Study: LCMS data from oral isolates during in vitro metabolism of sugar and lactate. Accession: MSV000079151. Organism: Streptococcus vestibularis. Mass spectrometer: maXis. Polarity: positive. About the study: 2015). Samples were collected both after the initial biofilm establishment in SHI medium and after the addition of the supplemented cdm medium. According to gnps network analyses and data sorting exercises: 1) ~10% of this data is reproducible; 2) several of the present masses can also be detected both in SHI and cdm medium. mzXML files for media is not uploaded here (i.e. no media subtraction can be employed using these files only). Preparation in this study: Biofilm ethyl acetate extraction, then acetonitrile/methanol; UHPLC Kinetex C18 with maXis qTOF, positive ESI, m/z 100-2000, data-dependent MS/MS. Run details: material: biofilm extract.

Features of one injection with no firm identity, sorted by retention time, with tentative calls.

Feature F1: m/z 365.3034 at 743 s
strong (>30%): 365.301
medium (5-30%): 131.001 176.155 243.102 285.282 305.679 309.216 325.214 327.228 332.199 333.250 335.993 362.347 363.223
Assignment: Ion formula probably C21H42NaO3+. This ion alone may not settle the call.

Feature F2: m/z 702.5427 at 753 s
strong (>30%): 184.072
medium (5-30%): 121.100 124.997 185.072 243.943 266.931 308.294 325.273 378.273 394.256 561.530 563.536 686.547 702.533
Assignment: Ion formula probably C39H77NO7P+. Likely class: Glycerophospholipids. This scan alone may not settle the call. Estimated probability 0.88.
Peak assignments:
- 121.100: C9H13+
- 184.072: C5H15NO4P+
- 308.294: C20H38NO+
- 325.273: C20H37O3+
- 378.273: C19H41NO4P+
- 561.530: C34H74O3P+

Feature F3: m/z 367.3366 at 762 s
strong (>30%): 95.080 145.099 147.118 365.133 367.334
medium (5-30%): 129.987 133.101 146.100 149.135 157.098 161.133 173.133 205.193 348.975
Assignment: Ion formula probably C27H43+.

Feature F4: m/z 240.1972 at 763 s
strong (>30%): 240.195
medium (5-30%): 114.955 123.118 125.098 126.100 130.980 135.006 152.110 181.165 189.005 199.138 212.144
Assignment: Ion formula probably C14H26NO2+. This scan alone may not settle the call.

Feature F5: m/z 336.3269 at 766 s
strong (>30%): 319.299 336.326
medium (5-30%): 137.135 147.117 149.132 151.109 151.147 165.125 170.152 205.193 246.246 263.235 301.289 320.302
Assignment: Ion formula probably C22H42NO+. This scan alone may not settle the call. Estimated probability 0.79.
Peak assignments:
- 147.117: C11H15+
- 149.132: C11H17+
- 151.147: C11H19+
- 165.125: C11H17O+
- 170.152: C10H20NO+
- 205.193: C15H25+
- 263.235: C18H31O+ (loss of C4H11N)
- 301.289: C22H37+ (loss of H2O + NH3)
- 319.299: C22H39O+ (loss of NH3)
- 336.326: C22H42NO+ precursor

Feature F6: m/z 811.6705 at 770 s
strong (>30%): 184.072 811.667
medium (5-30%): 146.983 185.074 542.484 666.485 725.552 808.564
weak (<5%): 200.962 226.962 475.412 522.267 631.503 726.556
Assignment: Ion C47H92N2O6P+, likely [M+H]+ of C47H91N2O6P; structure open. Likely class: Sphingolipids. Estimated probability 0.91.
Peak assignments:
- 146.983: C4H4O4P+
- 184.072: C5H15NO4P+
- 631.503: C36H72O6P+
- 725.552: C41H78N2O6P+ (loss of C6H14)
- 811.667: C47H92N2O6P+ precursor

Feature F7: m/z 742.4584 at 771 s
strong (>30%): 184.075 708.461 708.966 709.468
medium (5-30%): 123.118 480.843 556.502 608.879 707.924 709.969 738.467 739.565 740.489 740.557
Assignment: Precursor loses H2S to 708.461. Fragments with one fitting formula: 123.118 C9H15+.

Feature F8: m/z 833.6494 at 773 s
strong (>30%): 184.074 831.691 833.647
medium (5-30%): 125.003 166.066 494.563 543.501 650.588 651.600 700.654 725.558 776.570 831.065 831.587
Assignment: Ion formula probably C47H91N2NaO6P+. This ion alone may not settle the call.
